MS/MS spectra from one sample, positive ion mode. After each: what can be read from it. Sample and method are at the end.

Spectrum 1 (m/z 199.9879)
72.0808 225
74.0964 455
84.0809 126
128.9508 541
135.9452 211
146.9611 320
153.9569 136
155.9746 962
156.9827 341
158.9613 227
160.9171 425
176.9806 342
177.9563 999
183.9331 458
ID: Reads as inorganic or metal-containing ion. Estimated probability 0.80. Eluted at 1.2 min.

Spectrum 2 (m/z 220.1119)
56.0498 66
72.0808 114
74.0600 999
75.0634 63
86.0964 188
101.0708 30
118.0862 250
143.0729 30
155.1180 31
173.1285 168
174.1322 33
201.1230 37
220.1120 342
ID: Composition C16H14N+; not identified further. This scan alone may not settle the call. Some main peaks are unassigned, so the spectrum may be mixed. Eluted at 1.0 min.

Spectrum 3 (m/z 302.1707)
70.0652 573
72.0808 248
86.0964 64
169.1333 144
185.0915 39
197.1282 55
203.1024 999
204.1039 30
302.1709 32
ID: [M+H]+ of C13H23N3O5; a weak lead is Val-Pro-Ser, CC(C)C(N)C(=O)N1CCCC1C(=O)NC(CO)C(=O)O or something close to it. Class: Polypeptides. Estimated probability 0.59. Eluted at 1.0 min.
Candidates for C13H23N3O5 [M+H]+, with the chance of each: Val-Pro-Ser, CC(C)C(N)C(=O)N1CCCC1C(=O)NC(CO)C(=O)O (59%) | not listed (41%)
Peak assignments: 70.0652 C4H8N+ | 72.0808 C4H10N+ | 86.0964 C5H12N+ | 169.1333 C9H17N2O+ | 197.1282 C10H17N2O2+ | 203.1024 C8H15N2O4+ | 302.1709 C13H24N3O5+ (precursor)

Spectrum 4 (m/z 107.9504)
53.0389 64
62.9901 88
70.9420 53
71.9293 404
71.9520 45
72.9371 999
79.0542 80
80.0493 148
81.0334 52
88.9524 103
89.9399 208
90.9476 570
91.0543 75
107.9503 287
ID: Reads as inorganic or metal-containing ion. Estimated probability 0.80. Eluted at 1.1 min.

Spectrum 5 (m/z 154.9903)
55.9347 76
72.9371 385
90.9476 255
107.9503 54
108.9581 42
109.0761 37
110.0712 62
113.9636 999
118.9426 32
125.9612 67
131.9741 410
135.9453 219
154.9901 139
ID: Reads as inorganic or metal-containing ion. Estimated probability 0.80. Eluted at 1.2 min.

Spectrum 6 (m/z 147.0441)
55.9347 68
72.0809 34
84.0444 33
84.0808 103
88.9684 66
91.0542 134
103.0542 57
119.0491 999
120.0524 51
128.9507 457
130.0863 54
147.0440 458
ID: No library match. No confident formula. Neutral losses: CO to 119.0491. By mass alone: 103.0542 C8H7+, 91.0542 C7H7+, 84.0808 C5H10N+. Eluted at 1.1 min.

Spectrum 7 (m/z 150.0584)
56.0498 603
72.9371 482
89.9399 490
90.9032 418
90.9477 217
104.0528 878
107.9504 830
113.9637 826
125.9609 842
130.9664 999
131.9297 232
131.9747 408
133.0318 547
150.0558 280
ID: Composition C5H12NO2S+; not identified further. Possibly formed in the source. Eluted at 1.2 min.

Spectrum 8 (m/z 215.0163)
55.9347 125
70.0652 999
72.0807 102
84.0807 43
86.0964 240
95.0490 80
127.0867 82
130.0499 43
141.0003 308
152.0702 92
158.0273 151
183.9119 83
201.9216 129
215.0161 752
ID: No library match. No confident formula. Eluted at 1.1 min.

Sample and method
Organism listed for the study: Mammalia
Acquired on: Q Exactive
Material: in vitro digested food
Method: LC-MS/MS, Q Exactive, DDA
Extract: 50% methanol
Study: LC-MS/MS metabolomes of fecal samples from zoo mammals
